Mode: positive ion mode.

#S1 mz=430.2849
(212.1177) 659 "C13H14N3+" / (213.1211) 98 / (219.1738) 1000 "C15H23O+" / (220.1772) 156 / (430.2843) 47 "C28H36N3O+ (precursor)"
Call: Best ion formula, uncertain: C28H36N3O+. RT 1.8 min.
Structure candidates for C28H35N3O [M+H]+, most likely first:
  CC(C)(C)c1cc(CNC(=Nc2ccccc2)Nc2ccccc2)cc(C(C)(C)C)c1O (in silico) (13%)
  something else (87%)

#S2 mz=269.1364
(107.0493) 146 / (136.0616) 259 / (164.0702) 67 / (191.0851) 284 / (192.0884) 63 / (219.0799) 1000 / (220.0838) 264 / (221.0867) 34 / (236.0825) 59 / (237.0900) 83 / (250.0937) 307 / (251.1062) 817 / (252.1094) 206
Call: Probably not a sample metabolite as such: calcium adduct ion, CaC12H25N2S+. RT 1.8 min.

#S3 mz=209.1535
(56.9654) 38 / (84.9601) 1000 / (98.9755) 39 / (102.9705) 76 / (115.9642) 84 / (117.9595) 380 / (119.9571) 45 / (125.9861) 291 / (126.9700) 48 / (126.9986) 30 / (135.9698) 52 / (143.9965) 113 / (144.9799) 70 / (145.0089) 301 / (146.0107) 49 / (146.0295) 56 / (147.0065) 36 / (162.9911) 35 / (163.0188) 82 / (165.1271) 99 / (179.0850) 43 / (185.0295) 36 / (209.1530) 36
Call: Best ion formula, uncertain: C13H21O2+. Much of the strong signal is not assigned to this ion. RT 1.8 min.

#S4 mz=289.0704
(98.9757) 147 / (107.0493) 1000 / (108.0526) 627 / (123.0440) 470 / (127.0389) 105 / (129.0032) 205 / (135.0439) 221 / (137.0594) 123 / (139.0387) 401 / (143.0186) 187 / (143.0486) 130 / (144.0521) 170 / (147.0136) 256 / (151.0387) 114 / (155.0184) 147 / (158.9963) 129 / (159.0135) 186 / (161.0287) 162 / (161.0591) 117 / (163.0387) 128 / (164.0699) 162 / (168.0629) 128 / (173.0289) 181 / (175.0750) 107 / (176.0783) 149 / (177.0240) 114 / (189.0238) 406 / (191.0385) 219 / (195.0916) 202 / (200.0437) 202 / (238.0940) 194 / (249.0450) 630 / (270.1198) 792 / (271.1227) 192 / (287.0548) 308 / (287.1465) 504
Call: Small ions: 151.0387 C8H7O3+, 139.0387 C7H7O3+, 127.0389 C6H7O3+, 123.0440 C7H7O2+, 107.0493 C7H7O+. No confident formula. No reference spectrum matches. RT 1.9 min.

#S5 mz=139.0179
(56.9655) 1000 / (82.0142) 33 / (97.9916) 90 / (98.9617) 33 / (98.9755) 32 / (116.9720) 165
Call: Likely inorganic or metal-containing ion. RT 1.9 min.

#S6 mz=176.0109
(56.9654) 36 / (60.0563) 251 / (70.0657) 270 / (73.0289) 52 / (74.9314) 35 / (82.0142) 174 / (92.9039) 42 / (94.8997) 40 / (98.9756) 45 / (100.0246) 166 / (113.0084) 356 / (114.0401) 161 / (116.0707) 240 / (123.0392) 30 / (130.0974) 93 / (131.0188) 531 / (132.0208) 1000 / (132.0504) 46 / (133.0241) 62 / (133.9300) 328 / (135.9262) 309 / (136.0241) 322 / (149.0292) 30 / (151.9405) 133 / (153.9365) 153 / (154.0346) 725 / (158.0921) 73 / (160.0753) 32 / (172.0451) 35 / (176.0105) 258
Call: Losses from the precursor: CO2 to 132.0208. Small ions: 73.0289 C3H5O2+. No confident formula. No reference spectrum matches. RT 1.9 min.

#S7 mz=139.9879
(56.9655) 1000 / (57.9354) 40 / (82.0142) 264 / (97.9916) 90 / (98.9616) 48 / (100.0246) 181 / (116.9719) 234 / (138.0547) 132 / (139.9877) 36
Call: Likely inorganic or metal-containing ion. RT 1.9 min.

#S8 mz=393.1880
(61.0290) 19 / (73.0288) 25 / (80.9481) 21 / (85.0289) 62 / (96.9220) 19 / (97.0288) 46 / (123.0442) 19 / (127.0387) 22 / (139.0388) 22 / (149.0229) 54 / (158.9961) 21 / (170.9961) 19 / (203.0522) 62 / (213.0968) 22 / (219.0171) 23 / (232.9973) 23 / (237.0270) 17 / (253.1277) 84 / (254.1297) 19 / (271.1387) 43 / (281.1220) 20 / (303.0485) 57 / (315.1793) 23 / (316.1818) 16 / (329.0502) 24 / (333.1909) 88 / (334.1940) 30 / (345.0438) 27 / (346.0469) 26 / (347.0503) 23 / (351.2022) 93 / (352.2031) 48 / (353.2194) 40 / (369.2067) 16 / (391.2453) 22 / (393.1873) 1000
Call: Best ion formula, uncertain: C19H30NaO7+. RT 1.9 min.

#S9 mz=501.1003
(80.9482) 59 / (85.0287) 94 "C4H5O2+" / (96.9221) 50 / (97.0286) 105 "C5H5O2+" / (121.0645) 53 "C8H9O+" / (123.0442) 60 "C7H7O2+" / (127.0388) 59 "C6H7O3+" / (139.0387) 60 "C7H7O3+" / (181.0104) 72 "C6H6NaO5+" / (185.0418) 309 "C6H10NaO5+" / (199.0208) 103 "C6H8NaO6+" / (303.0490) 251 / (323.0143) 64 / (325.0313) 427 "C15H10NaO7+" / (326.0334) 86 / (338.0385) 342 / (339.0461) 379 / (340.0491) 61 / (359.0238) 48 / (361.0397) 1000 "C13H13O12+" / (362.0422) 235 / (363.0387) 77 / (377.0190) 59 / (379.0511) 138 / (385.0394) 331 "C15H13O12+" / (386.0410) 92 / (395.0245) 57 "C16H11O12+" / (397.0375) 110 "C14H14NaO12+" / (399.0536) 61 "C14H16NaO12+" / (401.0327) 96 / (403.0498) 551 / (404.0525) 149 / (405.0500) 49 / (415.0486) 67 / (439.0509) 105 / (501.0976) 205 "C22H22NaO12+ (precursor)"
Call: Tentatively Rhamnetin 3-galactoside, COc1cc(O)c2c(=O)c(OC3OC(CO)C(O)C(O)C3O)c(-c3ccc(O)c(O)c3)oc2c1 or a related isomer (C22H22O12, [M+Na]+). Likely class: Flavonoids. RT 1.9 min.

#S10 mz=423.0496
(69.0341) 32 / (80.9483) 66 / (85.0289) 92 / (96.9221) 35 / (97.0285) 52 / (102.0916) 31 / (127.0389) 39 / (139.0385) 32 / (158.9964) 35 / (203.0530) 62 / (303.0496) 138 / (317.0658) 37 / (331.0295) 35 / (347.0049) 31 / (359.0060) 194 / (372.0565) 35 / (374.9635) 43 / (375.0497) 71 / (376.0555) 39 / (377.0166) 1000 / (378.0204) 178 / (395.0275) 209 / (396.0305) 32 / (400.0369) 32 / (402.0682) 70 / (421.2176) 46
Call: Small ions: 97.0285 C5H5O2+, 85.0289 C4H5O2+. No confident formula. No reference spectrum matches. RT 1.9 min.

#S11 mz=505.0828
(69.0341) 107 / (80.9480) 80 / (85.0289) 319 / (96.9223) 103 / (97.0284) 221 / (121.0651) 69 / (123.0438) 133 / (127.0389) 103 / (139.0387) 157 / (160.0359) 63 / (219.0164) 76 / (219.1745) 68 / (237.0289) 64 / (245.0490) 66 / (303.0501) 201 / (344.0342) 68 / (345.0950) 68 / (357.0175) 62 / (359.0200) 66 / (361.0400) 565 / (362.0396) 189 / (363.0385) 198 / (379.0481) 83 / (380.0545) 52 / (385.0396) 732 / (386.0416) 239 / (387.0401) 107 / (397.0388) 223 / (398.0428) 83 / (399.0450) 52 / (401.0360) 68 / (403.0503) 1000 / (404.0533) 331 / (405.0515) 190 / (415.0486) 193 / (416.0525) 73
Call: Small ions: 139.0387 C7H7O3+, 127.0389 C6H7O3+, 123.0438 C7H7O2+, 121.0651 C8H9O+, 97.0284 C5H5O2+, 85.0289 C4H5O2+. No confident formula. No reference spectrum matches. RT 1.9 min.

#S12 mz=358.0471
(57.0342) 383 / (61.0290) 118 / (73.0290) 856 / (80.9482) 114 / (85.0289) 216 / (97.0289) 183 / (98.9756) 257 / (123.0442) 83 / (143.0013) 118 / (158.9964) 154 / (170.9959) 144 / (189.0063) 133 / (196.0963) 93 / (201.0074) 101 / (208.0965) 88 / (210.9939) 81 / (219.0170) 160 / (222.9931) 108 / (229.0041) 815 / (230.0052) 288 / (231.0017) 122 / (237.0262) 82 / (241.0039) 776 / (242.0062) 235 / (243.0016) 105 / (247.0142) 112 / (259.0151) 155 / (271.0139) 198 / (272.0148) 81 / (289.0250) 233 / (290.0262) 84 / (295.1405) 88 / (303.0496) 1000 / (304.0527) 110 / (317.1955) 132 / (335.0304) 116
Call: Losses from the precursor: C5H7NO3 to 229.0041. Small ions: 123.0442 C7H7O2+, 97.0289 C5H5O2+, 85.0289 C4H5O2+. No confident formula. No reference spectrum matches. RT 1.9 min.

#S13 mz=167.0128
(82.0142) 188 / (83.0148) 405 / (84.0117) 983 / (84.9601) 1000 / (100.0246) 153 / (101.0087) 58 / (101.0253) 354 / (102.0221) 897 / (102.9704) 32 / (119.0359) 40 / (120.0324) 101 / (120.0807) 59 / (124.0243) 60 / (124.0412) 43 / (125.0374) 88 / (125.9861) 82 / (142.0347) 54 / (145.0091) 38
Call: Probably not a sample metabolite as such: calcium adduct ion, CaC5H7N2O2+. RT 1.9 min.

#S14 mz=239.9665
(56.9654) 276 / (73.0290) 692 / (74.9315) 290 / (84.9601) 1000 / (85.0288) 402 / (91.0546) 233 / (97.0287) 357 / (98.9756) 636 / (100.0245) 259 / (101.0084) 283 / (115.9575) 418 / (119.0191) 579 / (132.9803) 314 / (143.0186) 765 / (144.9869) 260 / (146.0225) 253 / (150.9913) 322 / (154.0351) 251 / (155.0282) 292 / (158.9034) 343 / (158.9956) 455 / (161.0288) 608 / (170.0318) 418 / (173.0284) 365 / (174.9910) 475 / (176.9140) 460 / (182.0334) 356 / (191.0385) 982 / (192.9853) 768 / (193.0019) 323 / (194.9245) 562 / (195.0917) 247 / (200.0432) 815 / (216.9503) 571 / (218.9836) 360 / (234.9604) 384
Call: No confident formula. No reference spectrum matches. RT 2.0 min.

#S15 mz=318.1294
(60.0452) 81 "C2H6NO+" / (80.9483) 89 / (81.0339) 156 "C5H5O+" / (84.9601) 77 / (85.0287) 79 "C4H5O2+" / (88.0760) 57 "C4H10NO+" / (95.0607) 265 "C5H7N2+" / (97.0287) 56 "C5H5O2+" / (98.9755) 71 / (108.0551) 57 "C5H6N3+" / (110.0715) 155 "C5H8N3+" / (111.0443) 54 "C6H7O2+" / (123.0442) 54 "C7H7O2+" / (124.0866) 68 "C6H10N3+" / (156.0765) 285 "C6H10N3O2+" / (158.9958) 106 / (164.9201) 136 / (174.9914) 59 / (190.0972) 1000 "C10H12N3O+" / (191.1008) 117 / (193.0022) 74 / (202.0977) 106 "C11H12N3O+" / (220.1073) 196 "C11H14N3O2+ (loss of CH6O5)" / (231.9956) 63 / (235.0120) 61 / (238.1180) 408 "C11H16N3O3+ (loss of CH4O4)" / (239.1220) 72 / (253.0231) 71 / (256.1287) 127 "C11H18N3O4+ (loss of CH2O3)" / (256.2629) 490 / (257.2662) 111 / (277.1288) 207 / (282.1084) 54 "C12H16N3O5+ (loss of 2 H2O)" / (285.1391) 56 / (302.1244) 102 / (316.1442) 180
Call: C12H20N3O7+; most likely C12H19N3O7 as [M+H]+. No structure assigned. RT 2.0 min.

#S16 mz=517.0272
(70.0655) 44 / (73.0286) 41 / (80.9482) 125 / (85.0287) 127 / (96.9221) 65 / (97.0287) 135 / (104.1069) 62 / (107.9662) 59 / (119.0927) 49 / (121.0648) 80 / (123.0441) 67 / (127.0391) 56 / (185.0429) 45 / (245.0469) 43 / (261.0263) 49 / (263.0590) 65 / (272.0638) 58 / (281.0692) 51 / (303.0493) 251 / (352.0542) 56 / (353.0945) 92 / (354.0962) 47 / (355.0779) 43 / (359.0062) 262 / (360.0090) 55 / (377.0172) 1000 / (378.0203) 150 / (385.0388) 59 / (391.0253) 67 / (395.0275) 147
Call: Small ions: 127.0391 C6H7O3+, 123.0441 C7H7O2+, 121.0648 C8H9O+, 104.1069 C5H14NO+, 97.0287 C5H5O2+, 85.0287 C4H5O2+. No confident formula. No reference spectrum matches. RT 2.0 min.

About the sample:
Organism or sample type: Nelumbo nucifera
MS platform: Q Exactive
Study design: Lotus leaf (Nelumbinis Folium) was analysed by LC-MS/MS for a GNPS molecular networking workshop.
Run details: method: Q Exactive; material: leaf
Dataset: Workshop molecular network
Accession: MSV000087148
